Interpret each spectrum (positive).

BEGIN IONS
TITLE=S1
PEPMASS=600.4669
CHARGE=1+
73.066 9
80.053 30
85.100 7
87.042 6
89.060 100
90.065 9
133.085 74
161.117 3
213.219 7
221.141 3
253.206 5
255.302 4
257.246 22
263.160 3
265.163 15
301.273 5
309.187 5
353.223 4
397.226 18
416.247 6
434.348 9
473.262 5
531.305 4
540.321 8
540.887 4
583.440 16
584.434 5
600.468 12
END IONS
[M+NH4]+ of C30H62O10; a weak lead is Polidocanol, CCCCCCCCCCCCOCCOCCOCCOCCOCCOCCOCCOCCOCCO or something close to it. Elutes at 4.5 min.

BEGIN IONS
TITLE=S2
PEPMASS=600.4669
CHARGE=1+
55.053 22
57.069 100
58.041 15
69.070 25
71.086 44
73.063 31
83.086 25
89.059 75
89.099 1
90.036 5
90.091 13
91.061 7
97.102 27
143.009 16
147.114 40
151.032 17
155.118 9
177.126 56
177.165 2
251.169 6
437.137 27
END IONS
[M+NH4]+ of C30H62O10; probably Polidocanol, CCCCCCCCCCCCOCCOCCOCCOCCOCCOCCOCCOCCOCCO or a near isomer. Elutes at 4.5 min.
Peak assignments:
177.126 C12H17O+
83.086 C6H11+
71.086 C5H11+
69.070 C5H9+
57.069 C4H9+
55.053 C4H7+
Structure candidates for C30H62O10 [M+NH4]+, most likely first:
0.84 Polidocanol, CCCCCCCCCCCCOCCOCCOCCOCCOCCOCCOCCOCCOCCO
0.16 none of these

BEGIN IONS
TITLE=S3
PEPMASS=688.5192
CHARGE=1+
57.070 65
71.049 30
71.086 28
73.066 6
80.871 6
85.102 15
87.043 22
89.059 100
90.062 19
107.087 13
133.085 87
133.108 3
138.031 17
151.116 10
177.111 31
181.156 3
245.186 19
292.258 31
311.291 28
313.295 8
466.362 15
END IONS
Ion C34H74NO12+, likely [M+NH4]+ of C34H70O12; structure open. A better scan would help confirm this. Elutes at 4.5 min.
Peak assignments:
177.111 C8H17O4+
138.031 C7H6O3+•
133.085 C6H13O3+
89.059 C4H9O2+
87.043 C4H7O2+
85.102 C6H13+
71.086 C5H11+
71.049 C4H7O+
57.070 C4H9+
Structure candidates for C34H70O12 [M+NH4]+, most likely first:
0.31 CCCCCCCCCCCCOCCOCCOCCOCCOCCOCCOCCOCCOCCOCCOCCO
0.05 CCCCCCCCOCCOCCOCCOCCOCCOCCOCCOCCOCCOCCOCCOCCCC
0.04 CCCCCCCOCCOCCOCCOCCOCCOCCOCCOCCOCCOCCOCCOCCCCC
0.04 CCCCCCOCCOCCOCCOCCOCCOCCOCCOCCOCCOCCOCCOCCCCCC
0.03 CCCCCCCOCCOCCOCCOCCOCCOCCOCCOCCOCCOCCOCCOCC(C)CC
0.53 none of these

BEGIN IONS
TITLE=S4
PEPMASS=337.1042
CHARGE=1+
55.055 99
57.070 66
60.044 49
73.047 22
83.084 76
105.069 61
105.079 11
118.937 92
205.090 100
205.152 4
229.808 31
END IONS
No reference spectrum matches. No formula scored well. Low-mass fragments fit 105.069 C8H9+, 60.044 C2H6NO+, 57.070 C4H9+, 55.055 C4H7+. Elutes at 4.5 min.

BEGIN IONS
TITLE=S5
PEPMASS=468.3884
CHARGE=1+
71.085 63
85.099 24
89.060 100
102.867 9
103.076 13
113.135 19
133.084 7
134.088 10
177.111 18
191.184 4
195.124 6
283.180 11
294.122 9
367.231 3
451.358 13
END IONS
[M+NH4]+ of C24H50O7; a weak lead is Hexaethylene glycol monododecyl ether, CCCCCCCCCCCCOCCOCCOCCOCCOCCOCCO or something close to it. Class: Organooxygen compounds. A better scan would help confirm this. Elutes at 4.5 min.
Peak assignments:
103.076 C5H11O2+
71.085 C5H11+
Structure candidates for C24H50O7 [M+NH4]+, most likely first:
0.50 Hexaethylene glycol monododecyl ether, CCCCCCCCCCCCOCCOCCOCCOCCOCCOCCO
0.50 none of these

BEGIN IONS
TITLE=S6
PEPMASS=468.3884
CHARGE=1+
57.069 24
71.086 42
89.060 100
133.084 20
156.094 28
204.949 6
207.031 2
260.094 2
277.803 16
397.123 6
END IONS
[M+NH4]+ of C24H50O7; a weak lead is Hexaethylene glycol monododecyl ether, CCCCCCCCCCCCOCCOCCOCCOCCOCCOCCO or something close to it. Elutes at 4.5 min.
Peak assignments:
156.094 C12H12+•
71.086 C5H11+
57.069 C4H9+
Structure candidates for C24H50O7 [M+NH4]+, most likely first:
0.56 Hexaethylene glycol monododecyl ether, CCCCCCCCCCCCOCCOCCOCCOCCOCCOCCO
0.44 none of these

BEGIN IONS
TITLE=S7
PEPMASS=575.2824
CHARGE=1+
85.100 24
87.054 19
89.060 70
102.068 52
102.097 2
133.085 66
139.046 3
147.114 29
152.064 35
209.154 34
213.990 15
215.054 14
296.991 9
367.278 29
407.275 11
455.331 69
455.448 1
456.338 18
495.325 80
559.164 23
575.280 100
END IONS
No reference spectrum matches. No formula scored well. Neutral losses: SO3 to 495.325. Low-mass fragments fit 89.060 C4H9O2+, 87.054 C3H7N2O+, 85.100 C6H13+. Elutes at 4.5 min.

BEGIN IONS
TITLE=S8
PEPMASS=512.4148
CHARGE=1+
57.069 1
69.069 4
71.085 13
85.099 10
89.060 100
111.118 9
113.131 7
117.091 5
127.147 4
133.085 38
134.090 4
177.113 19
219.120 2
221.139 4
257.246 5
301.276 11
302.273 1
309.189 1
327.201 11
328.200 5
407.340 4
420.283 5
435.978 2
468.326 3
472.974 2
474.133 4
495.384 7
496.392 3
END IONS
Ion C26H58NO8+, likely [M+NH4]+ of C26H54O8; structure open. A better scan would help confirm this. Elutes at 4.5 min.
Peak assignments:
327.201 C14H31O8+
257.246 C16H33O2+
117.091 C6H13O2+
111.118 C8H15+
89.060 C4H9O2+
71.085 C5H11+
Structure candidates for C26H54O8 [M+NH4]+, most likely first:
0.40 Dodecylheptaglycol, CCCCCCCCCCCCOCCOCCOCCOCCOCCOCCOCCO
0.03 CCCCCCOCCOCCOCCOCCOCCOCCOCCOCCCCCC
0.57 none of these

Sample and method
MS platform: 6545 Q-TOF LC/MS
Sample: run type: blank; method: Agilent 6545 Q-TOF LC/MS
Title: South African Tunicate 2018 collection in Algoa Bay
